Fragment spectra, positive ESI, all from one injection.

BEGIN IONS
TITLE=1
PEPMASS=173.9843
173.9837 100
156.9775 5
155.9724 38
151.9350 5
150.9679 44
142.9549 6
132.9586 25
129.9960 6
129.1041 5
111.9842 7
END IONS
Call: Reads as inorganic or metal-containing ion. Observed at 1.2 min.

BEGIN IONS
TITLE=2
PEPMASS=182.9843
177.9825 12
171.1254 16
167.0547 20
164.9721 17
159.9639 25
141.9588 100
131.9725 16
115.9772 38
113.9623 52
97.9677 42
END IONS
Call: Reads as inorganic or metal-containing ion. Observed at 1.2 min.

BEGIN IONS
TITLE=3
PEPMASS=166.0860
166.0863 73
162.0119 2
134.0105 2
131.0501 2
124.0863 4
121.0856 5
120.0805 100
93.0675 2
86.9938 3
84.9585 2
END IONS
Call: Likely Phenylalanine, NC(Cc1ccccc1)C(=O)O (C9H11NO2, [M+H]+). Likely class: Carboxylic acids and derivatives. A better scan would help confirm this. Observed at 1.2 min.
Candidates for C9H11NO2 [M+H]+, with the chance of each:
- Phenylalanine, NC(Cc1ccccc1)C(=O)O: 85%
- not listed: 15%
Assigned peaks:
- m/z 120.0805 C8H10N+ phenylalanine immonium
- m/z 166.0863 C9H12NO2+ (precursor)

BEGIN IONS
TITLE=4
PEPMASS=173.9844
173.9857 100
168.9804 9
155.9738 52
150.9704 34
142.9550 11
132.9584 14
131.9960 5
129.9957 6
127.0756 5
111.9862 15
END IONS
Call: Reads as inorganic or metal-containing ion. Observed at 1.2 min.

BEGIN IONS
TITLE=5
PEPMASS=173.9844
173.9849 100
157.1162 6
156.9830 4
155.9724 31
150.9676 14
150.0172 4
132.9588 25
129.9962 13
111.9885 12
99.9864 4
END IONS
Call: Reads as inorganic or metal-containing ion. Observed at 1.2 min.

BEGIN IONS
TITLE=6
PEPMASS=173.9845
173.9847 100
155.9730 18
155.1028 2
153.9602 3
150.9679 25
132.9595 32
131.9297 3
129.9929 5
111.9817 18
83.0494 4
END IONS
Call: Reads as inorganic or metal-containing ion. Observed at 1.3 min.

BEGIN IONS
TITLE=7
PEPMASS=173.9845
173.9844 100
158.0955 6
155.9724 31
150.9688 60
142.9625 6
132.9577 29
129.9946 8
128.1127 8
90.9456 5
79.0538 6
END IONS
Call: Reads as inorganic or metal-containing ion. Observed at 1.3 min.

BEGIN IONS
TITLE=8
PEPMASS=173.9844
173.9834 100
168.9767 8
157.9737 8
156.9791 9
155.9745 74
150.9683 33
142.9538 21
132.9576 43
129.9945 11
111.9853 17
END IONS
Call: Reads as inorganic or metal-containing ion. Observed at 1.4 min.

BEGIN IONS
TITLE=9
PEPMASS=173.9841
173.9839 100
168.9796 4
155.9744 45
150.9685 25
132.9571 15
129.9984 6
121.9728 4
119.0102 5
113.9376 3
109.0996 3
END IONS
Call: Reads as inorganic or metal-containing ion. Observed at 1.4 min.

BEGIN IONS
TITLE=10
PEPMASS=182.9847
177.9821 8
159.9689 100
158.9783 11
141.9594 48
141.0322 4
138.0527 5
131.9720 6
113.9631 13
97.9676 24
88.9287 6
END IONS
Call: Reads as inorganic or metal-containing ion. Observed at 1.4 min.

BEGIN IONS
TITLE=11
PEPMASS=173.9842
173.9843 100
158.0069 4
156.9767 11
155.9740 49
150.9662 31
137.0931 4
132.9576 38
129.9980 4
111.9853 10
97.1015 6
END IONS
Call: Reads as inorganic or metal-containing ion. Observed at 1.4 min.

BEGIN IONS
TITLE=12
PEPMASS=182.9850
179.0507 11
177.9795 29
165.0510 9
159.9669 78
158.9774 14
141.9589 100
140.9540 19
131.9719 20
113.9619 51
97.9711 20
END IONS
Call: Reads as inorganic or metal-containing ion. Observed at 1.4 min.

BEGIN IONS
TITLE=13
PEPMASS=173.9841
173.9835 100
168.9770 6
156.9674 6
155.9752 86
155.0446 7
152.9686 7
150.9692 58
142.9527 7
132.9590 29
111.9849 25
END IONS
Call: Reads as inorganic or metal-containing ion. Observed at 1.4 min.

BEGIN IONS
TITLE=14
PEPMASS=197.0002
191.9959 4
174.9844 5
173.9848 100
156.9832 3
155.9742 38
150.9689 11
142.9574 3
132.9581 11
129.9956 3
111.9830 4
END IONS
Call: Reads as inorganic or metal-containing ion. Observed at 1.5 min.

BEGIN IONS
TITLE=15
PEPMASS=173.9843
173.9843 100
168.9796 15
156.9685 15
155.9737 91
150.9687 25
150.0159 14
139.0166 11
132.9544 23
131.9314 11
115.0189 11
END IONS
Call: Reads as inorganic or metal-containing ion. Observed at 1.5 min.

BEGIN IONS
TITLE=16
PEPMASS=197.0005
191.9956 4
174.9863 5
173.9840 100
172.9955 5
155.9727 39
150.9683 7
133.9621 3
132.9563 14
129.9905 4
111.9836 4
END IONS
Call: Reads as inorganic or metal-containing ion. Observed at 1.5 min.

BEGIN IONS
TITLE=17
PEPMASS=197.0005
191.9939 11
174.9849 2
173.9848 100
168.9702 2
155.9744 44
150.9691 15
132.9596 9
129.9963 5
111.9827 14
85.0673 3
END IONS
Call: Reads as inorganic or metal-containing ion. Observed at 1.5 min.

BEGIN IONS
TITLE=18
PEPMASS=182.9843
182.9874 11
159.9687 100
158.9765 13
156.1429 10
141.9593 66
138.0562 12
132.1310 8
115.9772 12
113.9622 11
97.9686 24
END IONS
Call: Reads as inorganic or metal-containing ion. Observed at 1.5 min.

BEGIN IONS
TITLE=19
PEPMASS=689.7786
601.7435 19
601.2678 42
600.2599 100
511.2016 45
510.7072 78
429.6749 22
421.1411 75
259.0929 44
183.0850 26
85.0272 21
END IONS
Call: No formula scored well. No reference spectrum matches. Observed at 1.5 min.

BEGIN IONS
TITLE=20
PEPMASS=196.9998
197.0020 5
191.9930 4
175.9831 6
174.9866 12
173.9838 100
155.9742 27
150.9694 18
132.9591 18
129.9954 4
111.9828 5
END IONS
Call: Reads as inorganic or metal-containing ion. Observed at 1.5 min.

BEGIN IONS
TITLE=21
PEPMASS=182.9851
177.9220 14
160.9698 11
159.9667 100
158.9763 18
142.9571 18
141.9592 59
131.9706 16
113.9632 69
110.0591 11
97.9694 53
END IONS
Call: Reads as inorganic or metal-containing ion. Observed at 1.5 min.

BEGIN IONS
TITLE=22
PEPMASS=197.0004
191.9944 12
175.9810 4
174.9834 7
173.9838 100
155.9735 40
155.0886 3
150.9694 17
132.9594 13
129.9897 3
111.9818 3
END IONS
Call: Reads as inorganic or metal-containing ion. Observed at 1.5 min.

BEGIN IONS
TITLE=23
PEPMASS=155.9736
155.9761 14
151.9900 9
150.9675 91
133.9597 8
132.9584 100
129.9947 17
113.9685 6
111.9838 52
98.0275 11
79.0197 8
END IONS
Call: Reads as inorganic or metal-containing ion. Observed at 1.5 min.

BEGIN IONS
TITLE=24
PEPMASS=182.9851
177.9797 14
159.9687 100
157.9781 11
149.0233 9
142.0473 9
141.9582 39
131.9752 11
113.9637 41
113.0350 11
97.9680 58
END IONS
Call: Reads as inorganic or metal-containing ion. Observed at 1.5 min.

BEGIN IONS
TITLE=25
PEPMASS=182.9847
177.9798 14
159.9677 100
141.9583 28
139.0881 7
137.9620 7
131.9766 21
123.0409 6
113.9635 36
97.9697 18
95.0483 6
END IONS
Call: Reads as inorganic or metal-containing ion. Observed at 1.6 min.

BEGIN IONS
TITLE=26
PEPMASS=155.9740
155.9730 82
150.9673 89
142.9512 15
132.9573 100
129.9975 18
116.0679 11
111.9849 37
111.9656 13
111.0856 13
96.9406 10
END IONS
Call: Reads as inorganic or metal-containing ion. Observed at 1.6 min.

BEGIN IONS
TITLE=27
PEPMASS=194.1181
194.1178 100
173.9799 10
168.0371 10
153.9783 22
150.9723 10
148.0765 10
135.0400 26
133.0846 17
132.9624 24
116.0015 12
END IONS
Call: Ion formula probably C11H16NO2+. A better scan would help confirm this. Much of the strong signal is not assigned to this ion. Observed at 1.6 min.

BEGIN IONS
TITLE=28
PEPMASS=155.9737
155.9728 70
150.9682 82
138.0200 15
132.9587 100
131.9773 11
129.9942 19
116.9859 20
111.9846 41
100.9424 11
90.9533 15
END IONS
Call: Reads as inorganic or metal-containing ion. Observed at 1.6 min.

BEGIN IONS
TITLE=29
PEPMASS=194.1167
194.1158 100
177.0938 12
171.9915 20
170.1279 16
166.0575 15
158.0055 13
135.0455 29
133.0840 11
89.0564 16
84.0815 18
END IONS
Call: Ion formula probably C11H16NO2+. A better scan would help confirm this. Observed at 1.6 min.

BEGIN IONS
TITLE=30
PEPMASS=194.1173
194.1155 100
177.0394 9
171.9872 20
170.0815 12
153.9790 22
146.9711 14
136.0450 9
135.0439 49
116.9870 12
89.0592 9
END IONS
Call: Ion formula probably C11H16NO2+. Observed at 1.6 min.

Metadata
Organism or sample type: Mus musculus
Acquired on: maXis
Preparation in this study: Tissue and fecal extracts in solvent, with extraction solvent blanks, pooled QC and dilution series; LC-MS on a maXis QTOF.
Title: CalTech murine model autism study
